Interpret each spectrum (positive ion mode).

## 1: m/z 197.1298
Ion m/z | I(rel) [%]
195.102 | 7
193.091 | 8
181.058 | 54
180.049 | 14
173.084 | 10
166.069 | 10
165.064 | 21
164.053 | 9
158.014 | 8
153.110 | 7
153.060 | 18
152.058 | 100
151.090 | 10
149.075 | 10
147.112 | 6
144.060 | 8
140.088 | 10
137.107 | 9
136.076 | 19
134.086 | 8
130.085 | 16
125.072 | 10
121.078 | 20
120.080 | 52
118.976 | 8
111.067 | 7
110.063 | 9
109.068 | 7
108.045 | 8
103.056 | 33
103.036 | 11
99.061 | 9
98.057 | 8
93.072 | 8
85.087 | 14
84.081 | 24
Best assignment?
Best ion formula, uncertain: C10H17N2O2+. The call may need more than this one scan. It comes off at 43 s.

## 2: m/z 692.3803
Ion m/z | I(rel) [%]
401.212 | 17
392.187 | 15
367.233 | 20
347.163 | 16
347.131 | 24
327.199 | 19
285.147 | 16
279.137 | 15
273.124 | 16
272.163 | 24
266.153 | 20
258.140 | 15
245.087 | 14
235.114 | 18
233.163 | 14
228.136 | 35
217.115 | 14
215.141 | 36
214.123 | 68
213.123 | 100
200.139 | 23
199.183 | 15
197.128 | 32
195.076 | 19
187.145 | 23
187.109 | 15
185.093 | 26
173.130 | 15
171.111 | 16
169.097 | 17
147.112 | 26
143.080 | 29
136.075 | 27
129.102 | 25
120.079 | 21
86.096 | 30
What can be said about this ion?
Fragments with one fitting formula: 147.112 C6H15N2O2+, 86.096 C5H12N+. It comes off at 111 s.

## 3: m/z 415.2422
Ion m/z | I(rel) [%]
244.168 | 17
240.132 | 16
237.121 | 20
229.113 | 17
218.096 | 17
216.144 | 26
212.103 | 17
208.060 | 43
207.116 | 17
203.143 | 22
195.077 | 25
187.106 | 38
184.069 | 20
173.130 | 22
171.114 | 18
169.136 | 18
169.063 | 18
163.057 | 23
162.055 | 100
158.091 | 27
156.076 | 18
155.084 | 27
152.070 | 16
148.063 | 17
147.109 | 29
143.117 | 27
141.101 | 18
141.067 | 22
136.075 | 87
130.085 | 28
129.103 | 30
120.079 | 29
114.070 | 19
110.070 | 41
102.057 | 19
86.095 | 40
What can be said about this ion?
Fragments with one fitting formula: 129.103 C6H13N2O+, 110.070 C5H8N3+, 86.095 C5H12N+. Formula candidates: C19H32N6NaO3+ (score 0.31, explains 95%). It comes off at 104 s.

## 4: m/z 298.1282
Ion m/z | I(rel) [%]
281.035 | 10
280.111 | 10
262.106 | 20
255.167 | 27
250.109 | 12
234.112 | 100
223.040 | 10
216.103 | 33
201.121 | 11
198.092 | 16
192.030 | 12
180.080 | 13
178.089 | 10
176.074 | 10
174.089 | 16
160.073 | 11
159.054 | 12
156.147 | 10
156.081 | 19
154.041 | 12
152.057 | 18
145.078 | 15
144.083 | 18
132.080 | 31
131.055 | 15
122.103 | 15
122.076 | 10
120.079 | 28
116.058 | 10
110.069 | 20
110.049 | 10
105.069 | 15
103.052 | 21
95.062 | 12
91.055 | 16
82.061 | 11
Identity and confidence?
Best ion formula, uncertain: C14H20NO6+. It comes off at 45 s.
Candidates for C14H19NO6 [M+H]+, with the chance of each: O=C(O)C(Cc1ccccc1)NCC(=O)C(O)C(O)CO (0.15); Phenethylamine glucuronide, O=C(O)C1OC(NCCc2ccccc2)C(O)C(O)C1O (0.06); none of these (0.79)
Peak formulas, by exact mass: 262.106 C14H16NO4+; 250.109 C13H16NO4+; 234.112 C13H16NO3+; 216.103 C13H14NO2+; 198.092 C13H12NO+; 180.080 C13H10N+; 156.081 C11H10N+; 154.041 C11H6O+•; 132.080 C9H10N+; 105.069 C8H9+; 91.055 C7H7+

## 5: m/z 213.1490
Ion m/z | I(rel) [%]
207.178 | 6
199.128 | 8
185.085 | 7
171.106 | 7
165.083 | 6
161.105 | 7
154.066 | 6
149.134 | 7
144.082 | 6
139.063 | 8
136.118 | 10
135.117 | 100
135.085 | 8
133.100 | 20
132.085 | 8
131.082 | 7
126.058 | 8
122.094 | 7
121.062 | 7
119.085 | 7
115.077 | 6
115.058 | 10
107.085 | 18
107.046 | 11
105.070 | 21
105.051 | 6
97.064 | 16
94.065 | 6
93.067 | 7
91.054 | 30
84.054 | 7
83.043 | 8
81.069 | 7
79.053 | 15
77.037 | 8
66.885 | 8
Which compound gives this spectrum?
Best ion formula, uncertain: C12H21O3+. It comes off at 116 s.
Peak formulas, by exact mass: 135.117 C10H15+; 119.085 C9H11+; 107.085 C8H11+; 105.070 C8H9+; 97.064 C6H9O+; 91.054 C7H7+; 79.053 C6H7+

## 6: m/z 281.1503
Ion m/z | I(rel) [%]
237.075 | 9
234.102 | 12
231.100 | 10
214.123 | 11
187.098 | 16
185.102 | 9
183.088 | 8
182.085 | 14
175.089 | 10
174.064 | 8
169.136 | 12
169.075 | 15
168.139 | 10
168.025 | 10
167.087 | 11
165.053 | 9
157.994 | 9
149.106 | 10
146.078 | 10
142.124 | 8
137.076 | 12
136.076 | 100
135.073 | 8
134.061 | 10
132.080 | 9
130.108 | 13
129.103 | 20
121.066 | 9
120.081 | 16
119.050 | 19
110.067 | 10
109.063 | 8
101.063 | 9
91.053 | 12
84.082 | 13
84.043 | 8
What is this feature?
Fragments with one fitting formula: 168.139 C10H18NO+, 149.106 C9H13N2+, 136.076 C8H10NO+, 132.080 C9H10N+, 129.103 C6H13N2O+, 120.081 C8H10N+, 91.053 C7H7+, 84.082 C5H10N+. Formula candidates: C14H21N2O4+ (score 0.12, explains 56%). It comes off at 52 s.

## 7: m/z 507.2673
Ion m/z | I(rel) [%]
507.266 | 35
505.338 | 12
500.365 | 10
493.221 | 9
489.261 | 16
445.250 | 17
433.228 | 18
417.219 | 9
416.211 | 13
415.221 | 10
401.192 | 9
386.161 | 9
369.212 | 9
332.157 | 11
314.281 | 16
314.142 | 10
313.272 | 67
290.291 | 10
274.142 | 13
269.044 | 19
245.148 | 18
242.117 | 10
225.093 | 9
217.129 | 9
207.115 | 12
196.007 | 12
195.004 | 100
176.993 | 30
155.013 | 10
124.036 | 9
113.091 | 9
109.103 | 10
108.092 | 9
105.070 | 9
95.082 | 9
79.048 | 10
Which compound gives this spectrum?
Tentatively the lipid LPG 16:0 (C22H45O9P, [M+Na]+). It comes off at 228 s.
Peak formulas, by exact mass: 507.266 precursor; 415.221 C19H37NaO6P+; 401.192 C16H34O9P+; 313.272 C19H37O3+; 105.070 C8H9+

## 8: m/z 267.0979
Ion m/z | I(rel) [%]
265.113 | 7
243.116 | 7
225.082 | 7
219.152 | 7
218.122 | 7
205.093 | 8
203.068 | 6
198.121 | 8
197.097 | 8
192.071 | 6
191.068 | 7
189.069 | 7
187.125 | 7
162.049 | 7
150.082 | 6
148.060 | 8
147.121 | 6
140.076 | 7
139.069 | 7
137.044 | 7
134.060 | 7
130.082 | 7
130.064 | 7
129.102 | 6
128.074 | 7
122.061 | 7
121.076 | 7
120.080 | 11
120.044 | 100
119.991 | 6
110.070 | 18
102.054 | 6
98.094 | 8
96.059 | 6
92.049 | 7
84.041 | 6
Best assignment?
Ion C12H15N2O5+, likely [M+H]+ of C12H14N2O5; structure open. It comes off at 47 s.
Candidates for C12H14N2O5 [M+H]+, with the chance of each: Aminobenzoyl-glutamate, Nc1ccc(C(=O)NC(CCC(=O)O)C(=O)O)cc1 (0.38); none of these (0.62)
Peak formulas, by exact mass: 148.060 C5H10NO4+; 137.044 C4H9O5+; 134.060 C8H8NO+; 121.076 C7H9N2+; 120.080 C8H10N+; 120.044 C7H6NO+; 102.054 C4H8NO2+; 92.049 C6H6N+

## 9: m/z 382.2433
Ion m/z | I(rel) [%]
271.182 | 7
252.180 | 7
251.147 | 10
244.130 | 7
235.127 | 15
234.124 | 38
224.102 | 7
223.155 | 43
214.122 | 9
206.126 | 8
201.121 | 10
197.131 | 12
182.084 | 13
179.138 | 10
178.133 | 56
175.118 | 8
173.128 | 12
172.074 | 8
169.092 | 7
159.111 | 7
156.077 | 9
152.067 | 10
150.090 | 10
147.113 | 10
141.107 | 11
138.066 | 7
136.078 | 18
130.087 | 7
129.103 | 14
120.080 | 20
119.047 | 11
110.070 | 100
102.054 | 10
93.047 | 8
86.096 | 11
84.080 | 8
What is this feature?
Tentatively CCC(C)C(NC(=O)C(Cc1cnc[nH]1)NC(=O)C(N)CC(C)C)C(=O)O or a related isomer (C18H31N5O4, [M+H]+). It comes off at 105 s.
Peak formulas, by exact mass: 271.182 C17H23N2O+; 252.180 C12H22N5O+; 234.124 C12H16N3O2+; 224.102 C10H14N3O3+; 223.155 C11H19N4O+; 197.131 C15H17+; 182.084 C12H10N2+•; 178.133 C10H16N3+; 175.118 C6H15N4O2+; 173.128 C8H17N2O2+; 156.077 C6H10N3O2+; 150.090 C9H12NO+; 147.113 C6H15N2O2+; 138.066 C6H8N3O+; 129.103 C6H13N2O+; 120.080 C8H10N+; 119.047 C6H5N3+•; 110.070 C5H8N3+; 102.054 C4H8NO2+; 86.096 C5H12N+; 84.080 C5H10N+

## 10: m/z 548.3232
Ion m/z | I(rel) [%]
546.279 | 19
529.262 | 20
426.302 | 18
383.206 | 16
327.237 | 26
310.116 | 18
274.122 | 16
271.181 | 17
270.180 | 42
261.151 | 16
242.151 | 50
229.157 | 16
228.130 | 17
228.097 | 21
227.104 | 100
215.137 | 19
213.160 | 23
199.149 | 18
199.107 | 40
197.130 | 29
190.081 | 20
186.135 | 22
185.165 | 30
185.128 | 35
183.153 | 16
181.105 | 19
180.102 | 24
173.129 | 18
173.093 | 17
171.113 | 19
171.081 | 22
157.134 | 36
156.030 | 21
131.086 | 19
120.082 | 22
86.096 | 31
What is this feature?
Fragments with one fitting formula: 157.134 C8H17N2O+, 156.030 C6H6NO4+, 120.082 C8H10N+, 86.096 C5H12N+. It comes off at 130 s.

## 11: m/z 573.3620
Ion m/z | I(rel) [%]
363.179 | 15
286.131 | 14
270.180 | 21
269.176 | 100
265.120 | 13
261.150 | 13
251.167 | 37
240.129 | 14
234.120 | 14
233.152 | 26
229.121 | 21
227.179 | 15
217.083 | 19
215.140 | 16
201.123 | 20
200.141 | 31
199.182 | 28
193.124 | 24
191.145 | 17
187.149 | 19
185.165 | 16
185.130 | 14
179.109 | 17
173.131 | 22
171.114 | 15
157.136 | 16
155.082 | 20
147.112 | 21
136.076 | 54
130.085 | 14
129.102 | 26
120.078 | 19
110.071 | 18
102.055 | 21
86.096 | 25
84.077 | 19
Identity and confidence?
Fragments with one fitting formula: 147.112 C6H15N2O2+, 136.076 C8H10NO+, 110.071 C5H8N3+, 102.055 C4H8NO2+, 86.096 C5H12N+. It comes off at 112 s.

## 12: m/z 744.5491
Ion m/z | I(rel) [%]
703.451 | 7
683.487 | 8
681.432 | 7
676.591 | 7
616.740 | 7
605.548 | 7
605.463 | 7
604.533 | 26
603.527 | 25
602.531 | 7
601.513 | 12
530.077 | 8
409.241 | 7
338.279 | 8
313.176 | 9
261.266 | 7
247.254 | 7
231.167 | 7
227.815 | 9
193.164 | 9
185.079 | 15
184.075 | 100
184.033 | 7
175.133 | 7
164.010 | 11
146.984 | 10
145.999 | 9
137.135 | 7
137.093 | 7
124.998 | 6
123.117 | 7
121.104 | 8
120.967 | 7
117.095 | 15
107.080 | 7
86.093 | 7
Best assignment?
Best ion formula, uncertain: C41H79NO8P+. Class: Glycerophospholipids. It comes off at 429 s.
Peak formulas, by exact mass: 605.548 C39H73O4+; 338.279 C17H41NO3P+; 313.176 C13H30O6P+; 184.075 C12H10NO+; 175.133 C9H19O3+; 164.010 C4H7NO4P+; 146.984 C4H4O4P+; 145.999 C4H5NO3P+; 123.117 C9H15+

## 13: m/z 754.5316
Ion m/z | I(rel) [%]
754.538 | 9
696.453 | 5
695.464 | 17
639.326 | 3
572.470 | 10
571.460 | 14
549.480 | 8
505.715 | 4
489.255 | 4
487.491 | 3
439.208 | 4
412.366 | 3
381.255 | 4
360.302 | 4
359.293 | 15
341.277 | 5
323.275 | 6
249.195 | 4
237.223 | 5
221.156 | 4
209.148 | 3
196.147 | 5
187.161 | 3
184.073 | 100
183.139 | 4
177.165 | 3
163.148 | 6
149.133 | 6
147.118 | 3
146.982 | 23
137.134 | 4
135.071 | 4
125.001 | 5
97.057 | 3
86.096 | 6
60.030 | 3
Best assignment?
Fragments with one fitting formula: 163.148 C12H19+, 149.133 C11H17+, 86.096 C5H12N+. It comes off at 253 s.

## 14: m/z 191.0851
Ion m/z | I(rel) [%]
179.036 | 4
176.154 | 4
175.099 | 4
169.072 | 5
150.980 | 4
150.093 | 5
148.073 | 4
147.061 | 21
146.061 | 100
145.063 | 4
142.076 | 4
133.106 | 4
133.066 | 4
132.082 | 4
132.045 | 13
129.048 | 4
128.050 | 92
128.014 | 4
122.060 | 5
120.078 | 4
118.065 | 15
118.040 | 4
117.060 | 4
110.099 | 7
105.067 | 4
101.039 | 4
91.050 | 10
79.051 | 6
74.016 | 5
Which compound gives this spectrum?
Not annotated. It comes off at 114 s.

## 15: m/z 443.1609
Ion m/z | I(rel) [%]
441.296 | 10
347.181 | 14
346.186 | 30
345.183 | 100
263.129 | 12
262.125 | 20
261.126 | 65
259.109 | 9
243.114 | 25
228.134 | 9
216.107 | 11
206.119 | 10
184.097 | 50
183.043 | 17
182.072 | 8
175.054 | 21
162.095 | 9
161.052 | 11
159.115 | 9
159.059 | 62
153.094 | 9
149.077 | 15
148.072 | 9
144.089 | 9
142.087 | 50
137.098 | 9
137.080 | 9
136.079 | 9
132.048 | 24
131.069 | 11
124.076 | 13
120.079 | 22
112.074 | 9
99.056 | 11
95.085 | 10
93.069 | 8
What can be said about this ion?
Precursor loses H3PO4 to 345.183. Fragments with one fitting formula: 142.087 C7H12NO2+, 124.076 C7H10NO+, 95.085 C7H11+. It comes off at 126 s.

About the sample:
Sample origin: Mus musculus
Mass spectrometer: impact
Study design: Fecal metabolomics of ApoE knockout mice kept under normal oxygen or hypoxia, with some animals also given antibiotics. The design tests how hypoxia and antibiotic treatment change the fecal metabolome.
Sample metadata: material: feces; genotype: ApoE knockout
Data set: ApoE-Knockout Mice Hypoxia Antibiotics
